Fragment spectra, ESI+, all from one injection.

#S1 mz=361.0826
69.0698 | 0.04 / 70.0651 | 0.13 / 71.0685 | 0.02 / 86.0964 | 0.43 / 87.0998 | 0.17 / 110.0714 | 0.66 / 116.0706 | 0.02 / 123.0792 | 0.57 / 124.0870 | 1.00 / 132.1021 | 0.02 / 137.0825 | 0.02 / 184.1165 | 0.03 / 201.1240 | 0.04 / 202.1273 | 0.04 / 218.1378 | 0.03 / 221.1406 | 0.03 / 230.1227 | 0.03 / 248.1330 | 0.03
Low-mass fragments fit 124.0870 C6H10N3+, 110.0714 C5H8N3+, 86.0964 C5H12N+, 70.0651 C4H8N+. Formula candidates: C12H17N4O7S+ (score 0.12, explains 73%). RT = 229 s

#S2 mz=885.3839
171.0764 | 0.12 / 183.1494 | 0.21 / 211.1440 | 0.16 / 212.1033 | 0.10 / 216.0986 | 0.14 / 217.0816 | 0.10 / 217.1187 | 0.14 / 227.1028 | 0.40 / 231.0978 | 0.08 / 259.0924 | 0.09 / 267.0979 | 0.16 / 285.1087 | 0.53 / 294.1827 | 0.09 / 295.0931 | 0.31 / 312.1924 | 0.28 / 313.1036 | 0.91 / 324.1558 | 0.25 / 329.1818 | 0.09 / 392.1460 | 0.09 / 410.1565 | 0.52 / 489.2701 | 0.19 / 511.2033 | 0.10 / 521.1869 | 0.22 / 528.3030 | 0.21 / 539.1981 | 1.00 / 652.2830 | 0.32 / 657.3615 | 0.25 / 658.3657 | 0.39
Low-mass fragments fit 171.0764 C7H11N2O3+. RT = 230 s

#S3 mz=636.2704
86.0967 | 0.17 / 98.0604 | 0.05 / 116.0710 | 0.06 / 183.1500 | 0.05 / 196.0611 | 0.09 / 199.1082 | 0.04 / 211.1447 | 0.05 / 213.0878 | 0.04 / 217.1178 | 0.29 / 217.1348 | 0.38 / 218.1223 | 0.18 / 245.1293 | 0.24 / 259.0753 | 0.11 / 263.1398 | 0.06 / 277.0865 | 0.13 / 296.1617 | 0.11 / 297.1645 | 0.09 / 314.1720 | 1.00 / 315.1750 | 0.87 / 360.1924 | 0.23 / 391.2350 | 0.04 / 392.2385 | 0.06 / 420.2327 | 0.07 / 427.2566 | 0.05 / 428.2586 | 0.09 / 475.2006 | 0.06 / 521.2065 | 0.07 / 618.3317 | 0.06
Ion C29H42N5O9S+, likely [M+H]+ of C29H41N5O9S; structure open. Class: Polypeptides. Estimated probability 0.85. RT = 231 s.
Assigned peaks: m/z 86.0967 C5H12N+ | m/z 98.0604 C5H8NO+ | m/z 116.0710 C5H10NO2+ | m/z 183.1500 C10H19N2O+ | m/z 211.1447 C11H19N2O2+ | m/z 213.0878 C9H13N2O4+ | m/z 217.1178 C9H17N2O4+ | m/z 245.1293 C14H17N2O2+ | m/z 263.1398 C14H19N2O3+ | m/z 297.1645 C23H21+ | m/z 314.1720 C14H24N3O5+ | m/z 392.2385 C17H34N3O7+ | m/z 428.2586 C21H38N3O4S+ | m/z 521.2065 C24H33N4O7S+

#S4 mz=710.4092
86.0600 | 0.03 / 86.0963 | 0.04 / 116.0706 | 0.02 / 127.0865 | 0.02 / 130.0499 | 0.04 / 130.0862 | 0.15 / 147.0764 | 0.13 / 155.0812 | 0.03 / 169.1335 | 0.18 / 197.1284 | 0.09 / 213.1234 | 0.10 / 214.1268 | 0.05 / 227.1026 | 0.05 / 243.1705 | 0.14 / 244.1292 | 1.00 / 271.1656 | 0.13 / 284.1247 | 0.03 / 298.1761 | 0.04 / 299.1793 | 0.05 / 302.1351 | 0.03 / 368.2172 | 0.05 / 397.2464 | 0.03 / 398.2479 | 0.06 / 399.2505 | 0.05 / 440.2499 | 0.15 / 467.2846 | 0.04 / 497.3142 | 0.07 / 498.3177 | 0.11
Low-mass fragments fit 169.1335 C9H17N2O+, 147.0764 C5H11N2O3+, 130.0862 C6H12NO2+. RT = 229 s

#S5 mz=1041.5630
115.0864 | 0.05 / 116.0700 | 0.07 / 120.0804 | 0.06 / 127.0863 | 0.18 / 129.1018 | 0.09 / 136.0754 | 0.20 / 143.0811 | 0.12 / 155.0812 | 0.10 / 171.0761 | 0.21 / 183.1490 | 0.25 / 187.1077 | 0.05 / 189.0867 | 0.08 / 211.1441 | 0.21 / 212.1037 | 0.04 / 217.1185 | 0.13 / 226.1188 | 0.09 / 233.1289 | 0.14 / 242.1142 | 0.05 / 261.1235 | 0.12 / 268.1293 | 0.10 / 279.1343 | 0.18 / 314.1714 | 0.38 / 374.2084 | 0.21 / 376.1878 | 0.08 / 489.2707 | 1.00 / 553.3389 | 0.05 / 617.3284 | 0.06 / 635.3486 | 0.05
Low-mass fragments fit 171.0761 C7H11N2O3+, 155.0812 C7H11N2O2+, 143.0811 C6H11N2O2+, 136.0754 C8H10NO+, 127.0863 C6H11N2O+, 120.0804 C8H10N+. RT = 229 s

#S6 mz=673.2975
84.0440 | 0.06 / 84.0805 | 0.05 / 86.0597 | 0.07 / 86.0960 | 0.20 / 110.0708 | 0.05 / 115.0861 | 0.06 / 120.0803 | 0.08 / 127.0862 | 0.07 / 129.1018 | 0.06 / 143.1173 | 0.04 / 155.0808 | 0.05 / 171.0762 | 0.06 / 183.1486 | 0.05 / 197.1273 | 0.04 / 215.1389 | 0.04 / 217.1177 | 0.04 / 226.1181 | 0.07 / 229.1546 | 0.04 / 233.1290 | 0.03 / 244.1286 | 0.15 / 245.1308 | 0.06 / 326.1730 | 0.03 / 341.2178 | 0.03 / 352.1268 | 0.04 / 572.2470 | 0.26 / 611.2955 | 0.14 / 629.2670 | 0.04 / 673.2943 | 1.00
Ion C30H46KN6O9+, likely [M+K]+ of C30H46N6O9; structure open. This ion alone may not settle the call. Estimated probability 0.78. RT = 233 s.
Assigned peaks: m/z 84.0440 C4H6NO+ | m/z 84.0805 C5H10N+ | m/z 86.0597 C4H8NO+ | m/z 86.0960 C5H12N+ | m/z 110.0708 C5H8N3+ | m/z 115.0861 C5H11N2O+ | m/z 120.0803 C8H10N+ | m/z 127.0862 C6H11N2O+ | m/z 129.1018 C6H13N2O+ | m/z 143.1173 C7H15N2O+ | m/z 155.0808 C7H11N2O2+ | m/z 183.1486 C10H19N2O+ | m/z 197.1273 C8H15N5O+• | m/z 226.1181 C10H16N3O3+ | m/z 233.1290 C13H17N2O2+ | m/z 244.1286 C10H18N3O4+ | m/z 326.1730 C15H29KNO4+ | m/z 352.1268 C14H23KN3O5+ | m/z 572.2470 C26H39KN5O7+ | m/z 611.2955 C29H44KN6O6+ | m/z 673.2943 precursor

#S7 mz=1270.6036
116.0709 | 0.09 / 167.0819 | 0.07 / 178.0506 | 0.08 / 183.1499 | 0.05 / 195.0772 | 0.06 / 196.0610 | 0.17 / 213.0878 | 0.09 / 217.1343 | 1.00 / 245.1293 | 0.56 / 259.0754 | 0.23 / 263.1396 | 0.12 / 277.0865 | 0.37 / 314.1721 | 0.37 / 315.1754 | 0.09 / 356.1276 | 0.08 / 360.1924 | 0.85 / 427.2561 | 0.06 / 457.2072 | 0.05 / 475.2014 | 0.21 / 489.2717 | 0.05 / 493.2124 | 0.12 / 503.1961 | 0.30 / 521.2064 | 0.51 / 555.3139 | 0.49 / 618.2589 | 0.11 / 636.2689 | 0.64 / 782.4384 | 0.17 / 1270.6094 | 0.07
Low-mass fragments fit 167.0819 C8H11N2O2+, 116.0709 C5H10NO2+. RT = 228 s

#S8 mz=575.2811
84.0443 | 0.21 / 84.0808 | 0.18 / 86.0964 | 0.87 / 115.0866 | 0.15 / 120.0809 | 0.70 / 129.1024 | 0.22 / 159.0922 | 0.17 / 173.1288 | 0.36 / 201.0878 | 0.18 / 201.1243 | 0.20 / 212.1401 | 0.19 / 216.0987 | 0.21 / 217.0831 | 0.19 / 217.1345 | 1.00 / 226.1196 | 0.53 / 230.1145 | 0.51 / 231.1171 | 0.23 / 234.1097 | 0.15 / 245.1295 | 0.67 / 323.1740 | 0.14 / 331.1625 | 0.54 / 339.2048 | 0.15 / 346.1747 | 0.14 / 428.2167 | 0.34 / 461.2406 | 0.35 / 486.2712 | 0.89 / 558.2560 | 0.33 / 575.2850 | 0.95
Tentative composition C27H39N6O8+. A better scan would help confirm this. Estimated probability 0.61. RT = 228 s.
Assigned peaks: m/z 84.0443 C4H6NO+ | m/z 84.0808 C5H10N+ | m/z 86.0964 C5H12N+ | m/z 115.0866 C5H11N2O+ | m/z 120.0809 C8H10N+ | m/z 129.1024 C6H13N2O+ | m/z 159.0922 C10H11N2+ | m/z 173.1288 C8H17N2O2+ | m/z 201.1243 C9H17N2O3+ | m/z 212.1401 C10H18N3O2+ | m/z 216.0987 C8H14N3O4+ | m/z 217.0831 C9H9N6O+ | m/z 217.1345 C13H17N2O+ | m/z 226.1196 C10H16N3O3+ | m/z 230.1145 C9H16N3O4+ | m/z 245.1295 C14H17N2O2+ | m/z 461.2406 C23H33N4O6+ | m/z 486.2712 C25H36N5O5+ | m/z 558.2560 C27H36N5O8+ | m/z 575.2850 precursor

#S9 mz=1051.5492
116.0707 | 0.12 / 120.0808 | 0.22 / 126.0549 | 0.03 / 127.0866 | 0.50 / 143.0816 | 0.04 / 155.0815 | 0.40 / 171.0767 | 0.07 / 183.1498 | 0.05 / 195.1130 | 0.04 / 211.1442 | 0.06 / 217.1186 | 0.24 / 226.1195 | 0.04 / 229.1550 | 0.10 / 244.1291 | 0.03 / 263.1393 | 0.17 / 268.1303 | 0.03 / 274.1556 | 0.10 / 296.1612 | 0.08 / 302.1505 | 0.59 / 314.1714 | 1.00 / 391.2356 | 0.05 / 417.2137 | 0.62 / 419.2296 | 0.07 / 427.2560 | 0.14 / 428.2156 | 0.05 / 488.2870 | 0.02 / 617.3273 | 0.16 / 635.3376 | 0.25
Low-mass fragments fit 171.0767 C7H11N2O3+, 155.0815 C7H11N2O2+, 127.0866 C6H11N2O+, 120.0808 C8H10N+, 116.0707 C5H10NO2+. RT = 232 s

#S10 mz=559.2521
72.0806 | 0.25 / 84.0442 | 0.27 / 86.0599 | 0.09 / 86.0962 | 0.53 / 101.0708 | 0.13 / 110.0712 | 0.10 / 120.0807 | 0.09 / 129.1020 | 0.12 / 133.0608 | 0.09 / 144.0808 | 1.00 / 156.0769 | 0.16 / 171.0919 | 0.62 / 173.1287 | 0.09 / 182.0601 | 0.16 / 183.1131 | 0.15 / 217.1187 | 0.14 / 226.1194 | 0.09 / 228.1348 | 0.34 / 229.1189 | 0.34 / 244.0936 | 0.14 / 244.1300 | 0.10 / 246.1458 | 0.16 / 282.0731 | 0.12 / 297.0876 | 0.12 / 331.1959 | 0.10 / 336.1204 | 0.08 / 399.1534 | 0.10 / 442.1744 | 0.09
Ion C26H35N6O8+, likely [M+H]+ of C26H34N6O8; structure open. Estimated probability 0.84. RT = 230 s.
Candidates for C26H34N6O8 [M+H]+, with the chance of each: CC(C)C(NC(=O)C(CCC(N)=O)NC(=O)C(CC(=O)O)NC(=O)C1Cc2c([nH]c3ccccc23)CN1)C(=O)O (in silico): 10% | none of these: 90%
Assigned peaks: m/z 72.0806 C4H10N+ | m/z 84.0442 C4H6NO+ | m/z 86.0599 C4H8NO+ | m/z 86.0962 C5H12N+ | m/z 101.0708 C4H9N2O+ | m/z 110.0712 C5H8N3+ | m/z 120.0807 C8H10N+ | m/z 129.1020 C6H13N2O+ | m/z 133.0608 C4H9N2O3+ | m/z 144.0808 C10H10N+ | m/z 156.0769 C6H10N3O2+ | m/z 171.0919 C11H11N2+ | m/z 173.1287 C8H17N2O2+ | m/z 182.0601 C12H8NO+ | m/z 183.1131 C9H15N2O2+ | m/z 217.1187 C9H17N2O4+ | m/z 226.1194 C10H16N3O3+ | m/z 228.1348 C10H18N3O3+ | m/z 244.0936 C9H14N3O5+ | m/z 244.1300 C10H18N3O4+ | m/z 246.1458 C10H20N3O4+ | m/z 282.0731 C11H12N3O6+ | m/z 399.1534 C19H21N5O5+•

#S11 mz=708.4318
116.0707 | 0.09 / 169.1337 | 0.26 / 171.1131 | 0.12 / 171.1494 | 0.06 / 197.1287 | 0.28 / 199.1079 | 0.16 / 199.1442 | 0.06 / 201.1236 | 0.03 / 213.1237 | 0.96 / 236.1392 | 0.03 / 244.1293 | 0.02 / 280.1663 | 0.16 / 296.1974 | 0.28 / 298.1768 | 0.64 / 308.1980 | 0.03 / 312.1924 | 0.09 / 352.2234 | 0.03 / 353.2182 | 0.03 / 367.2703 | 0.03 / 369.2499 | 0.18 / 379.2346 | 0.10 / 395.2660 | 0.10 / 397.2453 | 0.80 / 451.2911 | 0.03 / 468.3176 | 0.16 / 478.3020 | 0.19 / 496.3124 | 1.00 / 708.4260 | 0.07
[M+H]+ of C34H57N7O9; probably CC(C)C(NC(=O)C(NC(=O)C1CCCN1C(=O)C(N)C(C)O)C(C)C)C(=O)NC(C(=O)N1CCCC1C(=O)N1CCCC1C(=O)O)C(C)C or a near isomer. Class: Polypeptides. Estimated probability 0.79. RT = 231 s.
Candidates for C34H57N7O9 [M+H]+, with the chance of each: CC(C)C(NC(=O)C(NC(=O)C1CCCN1C(=O)C(N)C(C)O)C(C)C)C(=O)NC(C(=O)N1CCCC1C(=O)N1CCCC1C(=O)O)C(C)C: 79% | none of these: 21%
Assigned peaks: m/z 116.0707 C5H10NO2+ | m/z 169.1337 C9H17N2O+ | m/z 171.1131 C8H15N2O2+ | m/z 171.1494 C9H19N2O+ | m/z 197.1287 C10H17N2O2+ | m/z 199.1079 C9H15N2O3+ | m/z 199.1442 C10H19N2O2+ | m/z 213.1237 C10H17N2O3+ | m/z 280.1663 C14H22N3O3+ | m/z 296.1974 C15H26N3O3+ | m/z 379.2346 C19H31N4O4+ | m/z 395.2660 C20H35N4O4+ | m/z 397.2453 C19H33N4O5+ | m/z 496.3124 C24H42N5O6+ | m/z 708.4260 precursor

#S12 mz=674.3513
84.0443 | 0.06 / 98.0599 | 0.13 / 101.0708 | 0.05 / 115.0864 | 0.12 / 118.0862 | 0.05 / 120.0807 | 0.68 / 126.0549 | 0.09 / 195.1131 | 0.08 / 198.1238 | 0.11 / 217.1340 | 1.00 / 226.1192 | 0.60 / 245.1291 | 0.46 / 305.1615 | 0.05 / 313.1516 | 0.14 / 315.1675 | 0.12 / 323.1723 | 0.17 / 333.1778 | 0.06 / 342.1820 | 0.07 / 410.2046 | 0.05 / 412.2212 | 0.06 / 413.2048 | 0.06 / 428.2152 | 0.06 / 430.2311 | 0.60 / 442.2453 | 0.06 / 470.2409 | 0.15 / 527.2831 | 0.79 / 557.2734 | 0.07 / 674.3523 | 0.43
[M+H]+ of C32H47N7O9; probably CC(C)C(NC(=O)C(CO)NC(=O)C(CCC(N)=O)NC(=O)C1CCCN1C(=O)C1CCCN1C(=O)C(N)Cc1ccccc1)C(=O)O or a near isomer. Class: Polypeptides. Estimated probability 0.75. RT = 232 s.
Candidates for C32H47N7O9 [M+H]+, with the chance of each: CC(C)C(NC(=O)C(CO)NC(=O)C(CCC(N)=O)NC(=O)C1CCCN1C(=O)C1CCCN1C(=O)C(N)Cc1ccccc1)C(=O)O: 75% | none of these: 25%
Assigned peaks: m/z 84.0443 C4H6NO+ | m/z 98.0599 C5H8NO+ | m/z 101.0708 C4H9N2O+ | m/z 115.0864 C5H11N2O+ | m/z 118.0862 C5H12NO2+ | m/z 120.0807 C8H10N+ | m/z 126.0549 C6H8NO2+ | m/z 195.1131 C10H15N2O2+ | m/z 198.1238 C9H16N3O2+ | m/z 217.1340 C13H17N2O+ | m/z 226.1192 C10H16N3O3+ | m/z 245.1291 C14H17N2O2+ | m/z 305.1615 C15H21N4O3+ | m/z 313.1516 C13H21N4O5+ | m/z 323.1723 C15H23N4O4+ | m/z 333.1778 C13H25N4O6+ | m/z 342.1820 C19H24N3O3+ | m/z 410.2046 C18H28N5O6+ | m/z 428.2152 C18H30N5O7+ | m/z 470.2409 C24H32N5O5+ | m/z 527.2831 C23H39N6O8+ | m/z 674.3523 precursor

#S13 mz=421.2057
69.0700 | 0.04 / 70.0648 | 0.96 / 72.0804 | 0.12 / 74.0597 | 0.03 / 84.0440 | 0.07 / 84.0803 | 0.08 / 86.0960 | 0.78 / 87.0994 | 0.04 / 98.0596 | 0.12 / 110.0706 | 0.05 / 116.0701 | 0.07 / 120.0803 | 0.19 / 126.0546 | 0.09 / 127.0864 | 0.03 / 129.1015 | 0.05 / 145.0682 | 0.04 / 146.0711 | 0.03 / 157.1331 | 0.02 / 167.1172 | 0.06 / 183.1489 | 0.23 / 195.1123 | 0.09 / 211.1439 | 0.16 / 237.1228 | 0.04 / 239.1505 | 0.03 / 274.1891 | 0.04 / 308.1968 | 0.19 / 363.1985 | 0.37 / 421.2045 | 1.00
Ion C18H30N4NaO6+, likely [M+Na]+ of C18H30N4O6; structure open. This ion alone may not settle the call. Estimated probability 0.76. RT = 233 s.
Assigned peaks: m/z 69.0700 C5H9+ | m/z 70.0648 C4H8N+ | m/z 72.0804 C4H10N+ | m/z 84.0440 C4H6NO+ | m/z 84.0803 C5H10N+ | m/z 86.0960 C5H12N+ | m/z 98.0596 C5H8NO+ | m/z 110.0706 C5H8N3+ | m/z 116.0701 C5H10NO2+ | m/z 120.0803 C8H10N+ | m/z 126.0546 C6H8NO2+ | m/z 129.1015 C6H13N2O+ | m/z 167.1172 C9H15N2O+ | m/z 183.1489 C10H19N2O+ | m/z 195.1123 C10H15N2O2+ | m/z 211.1439 C11H19N2O2+ | m/z 237.1228 C12H17N2O3+ | m/z 274.1891 C14H25N3NaO+ | m/z 308.1968 C16H26N3O3+ | m/z 421.2045 precursor

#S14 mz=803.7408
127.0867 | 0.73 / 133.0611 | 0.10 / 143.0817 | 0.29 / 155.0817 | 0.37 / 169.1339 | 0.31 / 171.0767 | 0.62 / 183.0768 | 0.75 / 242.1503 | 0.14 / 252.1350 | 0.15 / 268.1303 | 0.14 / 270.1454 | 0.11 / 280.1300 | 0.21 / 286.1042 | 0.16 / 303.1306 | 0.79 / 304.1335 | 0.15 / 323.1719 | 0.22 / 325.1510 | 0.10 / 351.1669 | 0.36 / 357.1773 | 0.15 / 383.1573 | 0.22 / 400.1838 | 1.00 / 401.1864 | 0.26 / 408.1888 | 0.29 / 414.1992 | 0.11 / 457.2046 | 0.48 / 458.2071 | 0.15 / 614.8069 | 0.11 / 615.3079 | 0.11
Low-mass fragments fit 171.0767 C7H11N2O3+, 169.1339 C9H17N2O+, 155.0817 C7H11N2O2+, 143.0817 C6H11N2O2+, 127.0867 C6H11N2O+. RT = 229 s

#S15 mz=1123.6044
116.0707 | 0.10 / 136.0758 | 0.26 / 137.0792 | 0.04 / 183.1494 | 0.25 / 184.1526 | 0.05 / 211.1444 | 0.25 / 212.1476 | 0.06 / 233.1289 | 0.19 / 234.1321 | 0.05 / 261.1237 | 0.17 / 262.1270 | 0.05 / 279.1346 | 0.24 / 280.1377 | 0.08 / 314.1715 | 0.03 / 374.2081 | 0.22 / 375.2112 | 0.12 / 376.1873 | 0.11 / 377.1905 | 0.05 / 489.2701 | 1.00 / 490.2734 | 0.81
Low-mass fragments fit 136.0758 C8H10NO+, 116.0707 C5H10NO2+. RT = 227 s

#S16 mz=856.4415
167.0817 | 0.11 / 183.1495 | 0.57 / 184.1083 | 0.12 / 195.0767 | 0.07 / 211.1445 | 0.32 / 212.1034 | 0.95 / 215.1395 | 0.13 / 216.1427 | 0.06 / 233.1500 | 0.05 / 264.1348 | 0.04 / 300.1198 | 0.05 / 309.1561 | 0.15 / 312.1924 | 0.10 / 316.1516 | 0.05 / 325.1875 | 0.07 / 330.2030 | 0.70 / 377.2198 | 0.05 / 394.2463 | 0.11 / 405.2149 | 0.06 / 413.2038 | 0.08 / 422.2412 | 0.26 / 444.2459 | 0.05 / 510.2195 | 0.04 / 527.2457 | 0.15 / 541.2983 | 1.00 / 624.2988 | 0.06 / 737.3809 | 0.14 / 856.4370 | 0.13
Ion C37H62N9O14+, likely [M+H]+ of C37H61N9O14; structure open. Estimated probability 0.82. RT = 234 s.
Assigned peaks: m/z 167.0817 C8H11N2O2+ | m/z 183.1495 C10H19N2O+ | m/z 184.1083 C8H14N3O2+ | m/z 195.0767 C9H11N2O3+ | m/z 211.1445 C11H19N2O2+ | m/z 212.1034 C9H14N3O3+ | m/z 215.1395 C10H19N2O3+ | m/z 233.1500 C10H21N2O4+ | m/z 264.1348 C13H18N3O3+ | m/z 856.4370 precursor

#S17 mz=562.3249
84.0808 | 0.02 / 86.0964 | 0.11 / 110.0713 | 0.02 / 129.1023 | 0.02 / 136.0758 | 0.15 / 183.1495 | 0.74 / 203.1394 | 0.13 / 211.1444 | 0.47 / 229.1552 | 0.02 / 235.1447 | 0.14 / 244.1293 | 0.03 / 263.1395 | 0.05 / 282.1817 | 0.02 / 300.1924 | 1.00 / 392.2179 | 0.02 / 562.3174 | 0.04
Ion C26H45N5NaO7+, likely [M+Na]+ of C26H45N5O7; structure open. Class: Polypeptides. This ion alone may not settle the call. Estimated probability 0.87. RT = 232 s.
Assigned peaks: m/z 86.0964 C5H12N+ | m/z 136.0758 C8H10NO+ | m/z 183.1495 C10H19N2O+ | m/z 203.1394 C9H19N2O3+ | m/z 211.1444 C11H19N2O2+ | m/z 235.1447 C13H19N2O2+ | m/z 263.1395 C14H19N2O3+ | m/z 562.3174 precursor

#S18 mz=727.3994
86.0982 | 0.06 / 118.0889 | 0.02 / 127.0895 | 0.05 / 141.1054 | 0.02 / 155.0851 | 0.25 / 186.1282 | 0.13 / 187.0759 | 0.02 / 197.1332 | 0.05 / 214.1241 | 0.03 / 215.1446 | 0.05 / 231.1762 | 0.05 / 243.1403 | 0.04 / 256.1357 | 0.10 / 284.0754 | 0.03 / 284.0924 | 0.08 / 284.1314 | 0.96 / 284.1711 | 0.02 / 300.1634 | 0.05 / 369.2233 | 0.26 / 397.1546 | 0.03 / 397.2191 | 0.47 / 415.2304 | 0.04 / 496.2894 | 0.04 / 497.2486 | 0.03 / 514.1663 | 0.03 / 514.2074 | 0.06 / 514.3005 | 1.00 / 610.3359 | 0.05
Ion C32H55N8O11+, likely [M+H]+ of C32H54N8O11; structure open. Class: Carboxylic acids and derivatives. A better scan would help confirm this. Estimated probability 0.86. RT = 234 s.
Assigned peaks: m/z 155.0851 C12H11+ | m/z 186.1282 C13H16N+ | m/z 197.1332 C15H17+ | m/z 300.1634 C7H22N7O6+ | m/z 369.2233 C15H33N2O8+

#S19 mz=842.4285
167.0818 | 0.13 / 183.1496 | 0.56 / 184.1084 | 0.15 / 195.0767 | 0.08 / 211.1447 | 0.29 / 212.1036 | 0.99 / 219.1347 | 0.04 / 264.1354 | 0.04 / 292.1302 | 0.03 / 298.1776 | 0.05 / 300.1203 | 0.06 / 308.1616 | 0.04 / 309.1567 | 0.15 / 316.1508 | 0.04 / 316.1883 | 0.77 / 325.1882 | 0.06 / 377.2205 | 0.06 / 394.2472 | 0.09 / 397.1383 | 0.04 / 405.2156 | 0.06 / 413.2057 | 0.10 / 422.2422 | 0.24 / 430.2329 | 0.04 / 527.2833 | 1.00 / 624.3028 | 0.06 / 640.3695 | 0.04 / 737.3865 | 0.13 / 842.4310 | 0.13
Tentative composition C36H60N9O14+. Estimated probability 0.84. RT = 231 s.
Assigned peaks: m/z 167.0818 C8H11N2O2+ | m/z 183.1496 C10H19N2O+ | m/z 184.1084 C8H14N3O2+ | m/z 195.0767 C9H11N2O3+ | m/z 211.1447 C11H19N2O2+ | m/z 212.1036 C9H14N3O3+ | m/z 298.1776 C15H20N7+ | m/z 316.1883 C15H22N7O+ | m/z 377.2205 C20H25N8+ | m/z 394.2472 C20H28N9+ | m/z 405.2156 C21H25N8O+ | m/z 413.2057 C19H25N8O3+ | m/z 422.2422 C21H28N9O+ | m/z 430.2329 C23H32N3O5+ | m/z 842.4310 precursor

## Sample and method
Organism: Escherichia coli
Mass spectrometer: Orbitrap ID-X
Method: Orbitrap ID-X LC-MS/MS
Extract: XAD resin
Medium: M20
Data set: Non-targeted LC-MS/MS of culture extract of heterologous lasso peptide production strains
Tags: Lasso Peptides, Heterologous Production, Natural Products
